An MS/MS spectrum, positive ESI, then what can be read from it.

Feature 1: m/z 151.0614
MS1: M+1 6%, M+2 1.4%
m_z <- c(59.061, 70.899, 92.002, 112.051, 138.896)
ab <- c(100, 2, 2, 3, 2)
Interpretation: The ion is C6H7N4O+. This scan alone may not settle the call. RT = 9.0 min Energy setting: 53.

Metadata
Instrument: Thermo Q Exactive Orbitrap
Preparation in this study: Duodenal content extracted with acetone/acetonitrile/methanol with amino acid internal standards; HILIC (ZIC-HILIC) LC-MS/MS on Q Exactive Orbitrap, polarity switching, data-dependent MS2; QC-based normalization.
Run details: run type: pooled QC; sample source: Quality Control; material: Duodenum; chromatography: HILIC; Merck SeQuant ZIC-HILIC (150 x 2.1 mm, 5 µm); treatment group: Quality Control
Dataset: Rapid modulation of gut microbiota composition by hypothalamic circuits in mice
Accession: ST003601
